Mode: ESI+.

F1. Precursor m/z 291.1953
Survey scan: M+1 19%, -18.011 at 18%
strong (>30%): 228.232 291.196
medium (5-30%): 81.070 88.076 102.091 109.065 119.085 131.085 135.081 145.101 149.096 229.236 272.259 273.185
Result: Ion formula probably C18H27O3+. Retention time: 204 s. Energy setting: 30.

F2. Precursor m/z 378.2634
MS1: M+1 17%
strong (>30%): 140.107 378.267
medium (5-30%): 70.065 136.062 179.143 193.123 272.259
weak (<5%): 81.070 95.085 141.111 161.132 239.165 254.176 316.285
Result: Candidate ion formulas, none certain: C22H36NO4+ 0.83. If C22H36NO4+: assigned ions: 254.176 C14H24NO3+, 239.165 C14H23O3+, 193.123 C12H17O2+, 179.143 C12H19O+, 161.132 C12H17+, 140.107 C8H14NO+, 70.065 C4H8N+. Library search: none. Retention time: 204 s. Energy setting: 30.

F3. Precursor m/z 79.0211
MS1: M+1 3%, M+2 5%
strong (>30%): 79.021 [precursor]
medium (5-30%): 63.998
weak (<5%): 52.031 55.018 61.011 [C2H5S+ loss of H2O] 62.018
Result: Tentatively Dimethyl sulfoxide, C[S+](C)[O-] (C2H6OS, [M+H]+). Estimated probability 0.54. Retention time: 204 s. Energy setting: 30.
Possible structures for C2H6OS [M+H]+ (probability): Dimethyl sulfoxide, C[S+](C)[O-] 0.54; something else 0.46

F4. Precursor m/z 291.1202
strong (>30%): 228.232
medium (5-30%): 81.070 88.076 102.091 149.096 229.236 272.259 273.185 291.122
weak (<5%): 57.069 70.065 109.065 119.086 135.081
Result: Ion formula probably C14H20NaO5+. This scan alone may not settle the call. The spectrum may be mixed. Retention time: 204 s. Energy setting: 30.

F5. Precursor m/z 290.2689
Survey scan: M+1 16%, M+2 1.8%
strong (>30%): 228.232 [C14H30NO+ loss of C2H6O2] 290.269 [precursor]
medium (5-30%): 88.076 [C4H10NO+] 229.236 273.185
weak (<5%): 70.065 [C4H8N+] 81.070 [C6H9+] 102.091 [C5H12NO+] 109.065 [C7H9O+] 119.086 [C9H11+] 135.081 149.096 272.259 [C16H34NO2+ loss of H2O] 273.261
Result: [M+H]+ of C16H35NO3; a weak lead is 2-[decyl-[2-(2-hydroxyethoxy)ethyl]amino]ethanol, CCCCCCCCCCN(CCO)CCOCCO or something close to it. Estimated probability 0.69. Retention time: 204 s. Energy setting: 30.
Possible structures for C16H35NO3 [M+H]+ (probability): 2-[decyl-[2-(2-hydroxyethoxy)ethyl]amino]ethanol, CCCCCCCCCCN(CCO)CCOCCO 0.69; something else 0.31

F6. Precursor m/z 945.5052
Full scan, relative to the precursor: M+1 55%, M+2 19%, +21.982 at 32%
strong (>30%): 141.018 [C6H5O4+] 421.347 [C30H45O+] 439.357 [C30H47O2+] 457.368 [C30H49O3+]
medium (5-30%): 109.101 [C8H13+] 135.117 [C10H15+] 149.133 [C11H17+] 189.164 [C14H21+] 201.164 [C15H21+] 203.180 [C15H23+] 219.175 [C15H23O+] 411.362 [C29H47O+] 440.360 458.371
Result: Likely formula C47H76O19 ([M+H]+, ion C47H77O19+). Estimated probability 0.97. Retention time: 205 s. Energy setting: 30.
Possible structures for C47H76O19 [M+H]+ (probability): Kudzusaponin SA2, CC1(C)CC2C3=CCC4C5(C)CCC(OC6OC(C(=O)O)C(O)C(O)C6OC6OC(CO)C(O)C(O)C6O)C(C)(CO)C5CCC4(C)C3(C)CCC2(C)C(OC2OCC(O)C(O)C2O)C1O 0.25; CC1(C)CC2C3=CCC4C5(C)CCC(OC6OC(C(=O)O)C(O)C(O)C6O)C(C)(CO)C5CCC4(C)C3(C)CCC2(C)C(OC2OCC(O)C(OC3OC(CO)C(O)C(O)C3O)C2O)C1O 0.04; something else 0.71

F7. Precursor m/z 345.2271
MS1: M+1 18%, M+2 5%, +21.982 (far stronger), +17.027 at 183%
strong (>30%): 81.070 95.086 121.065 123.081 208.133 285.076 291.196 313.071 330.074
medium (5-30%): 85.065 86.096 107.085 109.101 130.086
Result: Precursor loses 3 H2O to 291.196. By mass alone: 130.086 C6H12NO2+, 123.081 C8H11O+, 121.065 C8H9O+, 109.101 C8H13+, 107.085 C8H11+, 95.086 C7H11+, 86.096 C5H12N+, 85.065 C5H9O+, 81.070 C6H9+. No confident formula. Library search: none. Retention time: 205 s. Energy setting: 30.

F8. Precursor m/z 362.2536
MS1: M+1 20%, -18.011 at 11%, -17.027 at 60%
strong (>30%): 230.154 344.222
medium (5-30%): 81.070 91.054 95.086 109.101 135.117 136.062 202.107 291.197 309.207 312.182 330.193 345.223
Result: The ion is C18H36NO6+. This scan alone may not settle the call. Retention time: 206 s. Energy setting: 30.

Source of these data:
Organism or sample type: Medicago sativa (alfalfa silage)
Mass spectrometer: Thermo Orbitrap Exploris 120
Study design: Alfalfa silage was prepared with or without a Lactiplantibacillus plantarum BX62 inoculant and analysed by untargeted metabolomics. The study asks whether inoculation changes silage flavonoid content, which is linked to higher milk fat in goats fed the silage.
Material: alfalfa silage
Treatment: no inoculation (water spray control)
Method: positive mode
Sample: factor: No inoculation; chromatography: Reversed phase; Phenomenex Kinetex HILIC (50 x 2.1 mm, 2.6 μm)
Title: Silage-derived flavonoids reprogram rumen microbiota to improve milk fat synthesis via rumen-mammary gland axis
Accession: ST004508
